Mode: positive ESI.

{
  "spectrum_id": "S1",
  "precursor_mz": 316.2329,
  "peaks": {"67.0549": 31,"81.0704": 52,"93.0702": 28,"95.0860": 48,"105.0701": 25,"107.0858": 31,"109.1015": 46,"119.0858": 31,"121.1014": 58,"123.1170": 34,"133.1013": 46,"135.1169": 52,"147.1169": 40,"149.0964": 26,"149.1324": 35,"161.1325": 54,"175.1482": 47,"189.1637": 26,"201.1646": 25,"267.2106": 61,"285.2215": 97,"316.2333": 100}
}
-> Small ions: 109.1015 C8H13+, 107.0858 C8H11+, 105.0701 C8H9+, 95.0860 C7H11+, 93.0702 C7H9+, 81.0704 C6H9+, 67.0549 C5H7+. Retention 1445 s.

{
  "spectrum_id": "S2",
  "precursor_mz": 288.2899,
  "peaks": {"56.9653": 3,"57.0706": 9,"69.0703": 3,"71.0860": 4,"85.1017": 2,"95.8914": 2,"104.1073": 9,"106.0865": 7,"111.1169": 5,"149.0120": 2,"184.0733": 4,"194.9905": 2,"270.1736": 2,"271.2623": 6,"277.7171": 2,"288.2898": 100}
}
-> Formula candidates: C17H38NO2+, score 0.89. Top candidate: [M+H]+ of C17H37NO2. Assuming C17H38NO2+: peaks explained: 111.1169 C8H15+, 106.0865 C4H12NO2+, 104.1073 C5H14NO+, 85.1017 C6H13+, 71.0860 C5H11+, 69.0703 C5H9+, 57.0706 C4H9+. Retention 1541 s.

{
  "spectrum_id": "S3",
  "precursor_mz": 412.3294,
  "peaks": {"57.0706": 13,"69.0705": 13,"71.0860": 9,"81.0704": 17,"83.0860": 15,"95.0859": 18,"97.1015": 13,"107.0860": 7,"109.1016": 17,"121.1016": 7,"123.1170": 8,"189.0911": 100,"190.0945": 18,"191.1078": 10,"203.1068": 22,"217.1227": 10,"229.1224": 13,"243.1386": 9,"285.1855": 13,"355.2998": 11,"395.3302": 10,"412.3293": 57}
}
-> Tentative composition C28H43O2+. What was isolated is the M+1 isotope of that ion. Retention 1501 s.

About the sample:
Organism: Pavona decussata
Instrument: ThermoTM Q-ExactiveTM mass spectrometer
Study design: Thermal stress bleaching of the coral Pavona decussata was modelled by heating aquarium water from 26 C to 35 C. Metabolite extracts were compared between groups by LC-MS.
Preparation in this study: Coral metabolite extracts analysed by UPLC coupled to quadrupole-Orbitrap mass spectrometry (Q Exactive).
Sample metadata: material: coral
Title: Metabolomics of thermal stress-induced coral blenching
